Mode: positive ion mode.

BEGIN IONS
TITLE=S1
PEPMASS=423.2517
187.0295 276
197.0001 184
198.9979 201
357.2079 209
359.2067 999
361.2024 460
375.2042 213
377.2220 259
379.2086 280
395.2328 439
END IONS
Formula: undetermined. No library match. Observed at 446 s.

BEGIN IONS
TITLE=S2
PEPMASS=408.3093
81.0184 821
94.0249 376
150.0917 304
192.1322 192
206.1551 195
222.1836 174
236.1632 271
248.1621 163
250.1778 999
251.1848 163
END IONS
Ion formula probably C24H42NO4+. (p = 0.66). Observed at 413 s.
Peaks: 250.1778 C15H24NO2+ | 248.1621 C15H22NO2+ | 236.1632 C14H22NO2+ | 222.1836 C14H24NO+ | 150.0917 C9H12NO+ | 81.0184 CH5O4+

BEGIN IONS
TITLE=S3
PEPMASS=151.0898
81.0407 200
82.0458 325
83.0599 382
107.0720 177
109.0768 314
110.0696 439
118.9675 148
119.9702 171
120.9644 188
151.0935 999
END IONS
Formula: undetermined. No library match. Observed at 586 s.

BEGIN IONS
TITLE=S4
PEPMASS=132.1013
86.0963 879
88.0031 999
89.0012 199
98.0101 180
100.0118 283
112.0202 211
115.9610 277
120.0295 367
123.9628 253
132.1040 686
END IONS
Losses from the precursor: CH2O2 to 86.0963. Small ions: 86.0963 C5H12N+. Possible markers: 86.0963 (leucine or isoleucine immonium). Formula: undetermined. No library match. Observed at 526 s.

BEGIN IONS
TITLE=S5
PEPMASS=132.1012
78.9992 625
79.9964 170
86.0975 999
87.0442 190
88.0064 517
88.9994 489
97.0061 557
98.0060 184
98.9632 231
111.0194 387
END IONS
Composition C6H14NO2+; not identified further. Some main peaks are unassigned, so the spectrum may be mixed. Observed at 492 s.

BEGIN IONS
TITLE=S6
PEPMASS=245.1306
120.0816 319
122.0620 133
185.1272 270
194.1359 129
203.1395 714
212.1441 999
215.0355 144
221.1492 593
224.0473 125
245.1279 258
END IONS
Small ions: 120.0816 C8H10N+. Possible markers: 120.0816 (phenylalanine immonium). Formula: undetermined. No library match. Observed at 421 s.

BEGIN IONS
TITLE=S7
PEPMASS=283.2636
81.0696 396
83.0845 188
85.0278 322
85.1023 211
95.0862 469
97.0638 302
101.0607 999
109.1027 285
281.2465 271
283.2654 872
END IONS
Small ions: 95.0862 C7H11+, 85.0278 C4H5O2+, 83.0845 C6H11+, 81.0696 C6H9+. Formula: undetermined. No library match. Observed at 409 s.

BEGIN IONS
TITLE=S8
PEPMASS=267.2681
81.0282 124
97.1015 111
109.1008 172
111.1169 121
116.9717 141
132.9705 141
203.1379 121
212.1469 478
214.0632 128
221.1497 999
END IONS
Ion formula probably C18H35O+. Some main peaks are unassigned, so the spectrum may be mixed. Observed at 360 s.

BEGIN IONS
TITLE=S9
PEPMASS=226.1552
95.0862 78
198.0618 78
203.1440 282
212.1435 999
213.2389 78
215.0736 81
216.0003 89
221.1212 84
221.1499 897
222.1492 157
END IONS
Small ions: 95.0862 C7H11+. Formula: undetermined. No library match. Observed at 367 s.

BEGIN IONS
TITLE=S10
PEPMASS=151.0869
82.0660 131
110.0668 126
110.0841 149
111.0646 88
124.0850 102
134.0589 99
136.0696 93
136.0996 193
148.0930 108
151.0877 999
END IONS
Losses from the precursor: NH3 to 134.0589. Small ions: 82.0660 C5H8N+. Formula: undetermined. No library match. Observed at 566 s.

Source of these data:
Acquired on: maXis
Method: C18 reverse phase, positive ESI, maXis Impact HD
Run type: blank
Study: HMP cultures full set
